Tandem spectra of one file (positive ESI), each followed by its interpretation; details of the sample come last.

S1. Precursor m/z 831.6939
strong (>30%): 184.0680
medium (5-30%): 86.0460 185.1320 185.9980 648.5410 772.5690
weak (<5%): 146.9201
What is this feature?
Tentative composition C47H96N2O7P+. RT = 31.9 min

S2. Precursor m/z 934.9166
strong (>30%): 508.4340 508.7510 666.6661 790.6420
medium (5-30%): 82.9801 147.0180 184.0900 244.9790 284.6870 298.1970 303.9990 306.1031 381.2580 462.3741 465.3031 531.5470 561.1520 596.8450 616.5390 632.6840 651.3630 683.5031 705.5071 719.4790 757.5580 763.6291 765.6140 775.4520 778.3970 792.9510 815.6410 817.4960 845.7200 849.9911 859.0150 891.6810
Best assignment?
Tentative composition C60H120NO5+. Some main peaks are unassigned, so the spectrum may be mixed. RT = 31.9 min

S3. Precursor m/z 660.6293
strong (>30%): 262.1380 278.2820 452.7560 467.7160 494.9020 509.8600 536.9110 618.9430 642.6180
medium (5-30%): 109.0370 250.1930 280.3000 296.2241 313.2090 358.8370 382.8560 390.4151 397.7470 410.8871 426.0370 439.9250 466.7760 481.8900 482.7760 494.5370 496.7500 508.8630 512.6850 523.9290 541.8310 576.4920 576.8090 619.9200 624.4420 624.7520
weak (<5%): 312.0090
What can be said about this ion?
Tentative composition C43H82NO3+. Some main peaks are unassigned, so the spectrum may be mixed. RT = 31.9 min

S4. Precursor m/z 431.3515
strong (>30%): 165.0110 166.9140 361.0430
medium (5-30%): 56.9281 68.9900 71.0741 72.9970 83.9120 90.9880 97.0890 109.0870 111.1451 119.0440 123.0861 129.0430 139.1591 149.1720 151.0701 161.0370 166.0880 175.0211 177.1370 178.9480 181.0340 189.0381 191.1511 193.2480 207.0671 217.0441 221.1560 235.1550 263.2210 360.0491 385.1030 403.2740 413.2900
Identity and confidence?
Tentative composition C28H47O3+. A better scan would help confirm this. Some main peaks are unassigned, so the spectrum may be mixed. RT = 32.0 min

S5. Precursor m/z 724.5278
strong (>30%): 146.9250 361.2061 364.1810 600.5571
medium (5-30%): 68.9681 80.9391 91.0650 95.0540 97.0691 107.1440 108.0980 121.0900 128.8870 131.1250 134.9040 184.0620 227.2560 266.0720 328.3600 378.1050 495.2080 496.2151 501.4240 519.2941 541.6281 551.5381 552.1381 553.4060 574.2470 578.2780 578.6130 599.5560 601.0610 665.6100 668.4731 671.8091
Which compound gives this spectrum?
Tentative composition C41H75NO7P+. RT = 32.0 min

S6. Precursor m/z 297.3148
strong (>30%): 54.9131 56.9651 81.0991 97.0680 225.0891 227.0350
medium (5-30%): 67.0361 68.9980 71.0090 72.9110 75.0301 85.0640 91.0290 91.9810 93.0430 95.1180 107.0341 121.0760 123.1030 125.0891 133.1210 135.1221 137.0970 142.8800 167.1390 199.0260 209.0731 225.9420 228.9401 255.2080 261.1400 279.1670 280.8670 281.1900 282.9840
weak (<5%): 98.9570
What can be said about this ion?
No formula scored well. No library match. RT = 32.0 min

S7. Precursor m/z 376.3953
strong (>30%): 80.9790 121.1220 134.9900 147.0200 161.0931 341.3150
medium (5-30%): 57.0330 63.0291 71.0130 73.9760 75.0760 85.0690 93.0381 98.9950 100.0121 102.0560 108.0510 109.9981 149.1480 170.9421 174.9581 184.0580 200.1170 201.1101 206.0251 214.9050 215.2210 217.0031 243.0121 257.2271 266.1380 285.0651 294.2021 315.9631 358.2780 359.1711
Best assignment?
No formula scored well. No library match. RT = 32.0 min

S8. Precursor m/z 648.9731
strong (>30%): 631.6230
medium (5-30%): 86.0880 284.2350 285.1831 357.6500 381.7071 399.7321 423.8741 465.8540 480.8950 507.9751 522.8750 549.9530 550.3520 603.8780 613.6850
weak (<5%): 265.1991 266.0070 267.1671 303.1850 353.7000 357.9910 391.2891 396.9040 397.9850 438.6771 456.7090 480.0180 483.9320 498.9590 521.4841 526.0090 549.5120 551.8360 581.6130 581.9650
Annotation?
Likely inorganic or metal-containing ion. RT = 32.0 min

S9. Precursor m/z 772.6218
strong (>30%): 184.0641 314.3231
medium (5-30%): 86.1111 185.0210 [C4H10O6P+]
weak (<5%): 315.0781 591.6120 650.5820 [C37H81NO5P+]
Annotation?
Tentative composition C44H87NO7P+. Likely class: Glycerophospholipids. RT = 32.0 min

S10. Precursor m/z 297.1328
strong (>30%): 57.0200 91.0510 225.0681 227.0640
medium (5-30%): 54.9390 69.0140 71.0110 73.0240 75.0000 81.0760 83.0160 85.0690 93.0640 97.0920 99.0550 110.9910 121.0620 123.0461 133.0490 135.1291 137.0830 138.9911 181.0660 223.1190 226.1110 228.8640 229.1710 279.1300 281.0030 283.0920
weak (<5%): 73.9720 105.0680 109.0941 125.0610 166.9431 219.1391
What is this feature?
No formula scored well. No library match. RT = 32.1 min

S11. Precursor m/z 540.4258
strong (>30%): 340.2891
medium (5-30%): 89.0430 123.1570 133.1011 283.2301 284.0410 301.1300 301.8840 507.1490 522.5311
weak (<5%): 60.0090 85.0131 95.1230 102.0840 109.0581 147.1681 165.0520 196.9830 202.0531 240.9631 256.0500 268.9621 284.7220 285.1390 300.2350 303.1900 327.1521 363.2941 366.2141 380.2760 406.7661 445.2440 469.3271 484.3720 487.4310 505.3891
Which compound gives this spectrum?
Tentative composition C31H58NO6+. Some main peaks are unassigned, so the spectrum may be mixed. RT = 32.1 min

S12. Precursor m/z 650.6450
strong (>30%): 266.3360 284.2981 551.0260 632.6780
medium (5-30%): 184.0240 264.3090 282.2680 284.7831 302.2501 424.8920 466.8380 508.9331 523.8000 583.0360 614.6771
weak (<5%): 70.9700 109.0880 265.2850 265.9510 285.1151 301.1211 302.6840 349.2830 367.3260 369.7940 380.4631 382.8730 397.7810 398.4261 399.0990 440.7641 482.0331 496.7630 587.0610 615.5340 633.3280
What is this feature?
Tentative composition C42H84NO3+. Some main peaks are unassigned, so the spectrum may be mixed. RT = 32.1 min

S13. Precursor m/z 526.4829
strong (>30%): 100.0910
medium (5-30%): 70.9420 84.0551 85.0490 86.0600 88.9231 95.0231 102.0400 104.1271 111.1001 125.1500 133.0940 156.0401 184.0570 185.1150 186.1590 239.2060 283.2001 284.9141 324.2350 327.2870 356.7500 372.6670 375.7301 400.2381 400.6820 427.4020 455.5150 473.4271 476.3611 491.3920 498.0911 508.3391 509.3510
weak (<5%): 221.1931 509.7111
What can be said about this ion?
Tentative composition C32H64NO4+. Some main peaks are unassigned, so the spectrum may be mixed. RT = 32.1 min

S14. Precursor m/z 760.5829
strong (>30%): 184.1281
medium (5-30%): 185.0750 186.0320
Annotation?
Composition C42H83NO8P+; not identified further. A better scan would help confirm this. Some main peaks are unassigned, so the spectrum may be mixed. RT = 32.1 min

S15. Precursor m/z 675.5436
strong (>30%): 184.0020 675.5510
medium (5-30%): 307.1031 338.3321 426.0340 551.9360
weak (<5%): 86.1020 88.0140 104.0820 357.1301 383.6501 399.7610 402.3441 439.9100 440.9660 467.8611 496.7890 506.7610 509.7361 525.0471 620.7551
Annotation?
Tentative composition C37H76N2O6P+. RT = 32.1 min

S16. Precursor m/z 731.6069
strong (>30%): 184.0840 [C8H12N2O3+•]
medium (5-30%): 185.1350
weak (<5%): 86.0490
What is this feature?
Tentative composition C41H84N2O6P+. RT = 32.1 min

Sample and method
Organism: Homo sapiens
Instrument: Orbitrap Eclipse
Material: plasma (NIST SRM 1950 reference material)
Method: MS/MS in quadrupole linear ion trap
Dataset: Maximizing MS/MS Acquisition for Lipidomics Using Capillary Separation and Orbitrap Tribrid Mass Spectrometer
